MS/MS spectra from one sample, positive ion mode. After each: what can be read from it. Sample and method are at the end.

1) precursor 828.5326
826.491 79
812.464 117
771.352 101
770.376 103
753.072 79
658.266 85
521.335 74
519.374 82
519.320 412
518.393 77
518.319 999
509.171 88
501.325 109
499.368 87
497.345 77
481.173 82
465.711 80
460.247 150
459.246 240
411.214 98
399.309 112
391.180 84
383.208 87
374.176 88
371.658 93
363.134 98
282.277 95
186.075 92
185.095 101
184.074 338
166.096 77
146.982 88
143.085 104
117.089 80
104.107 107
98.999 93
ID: By mass alone: 143.085 C11H11+, 104.107 C5H14NO+. Observed at 6.7 min.

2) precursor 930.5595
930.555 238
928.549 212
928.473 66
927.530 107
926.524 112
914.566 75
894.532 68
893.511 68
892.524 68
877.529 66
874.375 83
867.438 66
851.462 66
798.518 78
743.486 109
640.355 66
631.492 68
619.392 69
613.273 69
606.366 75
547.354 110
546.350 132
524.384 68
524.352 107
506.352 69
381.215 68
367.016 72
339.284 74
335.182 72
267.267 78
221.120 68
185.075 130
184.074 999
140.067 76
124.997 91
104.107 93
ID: Tentatively the lipid PC 42:7;O2 (C50H86NO10P, [M+K]+). Estimated probability 0.57. Observed at 7.5 min.
Peak formulas, by exact mass: 798.518 = C45H78KNO6P+; 631.492 = C39H67O6+; 546.350 = C30H54KNO3P+; 267.267 = C18H35O+; 104.107 = C5H14NO+

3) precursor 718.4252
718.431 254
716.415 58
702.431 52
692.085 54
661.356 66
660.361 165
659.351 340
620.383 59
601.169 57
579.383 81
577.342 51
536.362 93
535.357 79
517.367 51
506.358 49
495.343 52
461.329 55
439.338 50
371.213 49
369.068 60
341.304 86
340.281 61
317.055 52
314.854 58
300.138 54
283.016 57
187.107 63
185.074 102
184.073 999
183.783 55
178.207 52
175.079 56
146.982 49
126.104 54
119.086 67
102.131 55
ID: Mass differences fit C3H9N to 659.351. By mass alone: 119.086 C9H11+. Observed at 7.8 min.

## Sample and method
Organism or sample type: Mus musculus
Acquired on: maXis
Sex: female
Genotype: germ free
Extract: ethanol-water (9:1)
Health: healthy
Method: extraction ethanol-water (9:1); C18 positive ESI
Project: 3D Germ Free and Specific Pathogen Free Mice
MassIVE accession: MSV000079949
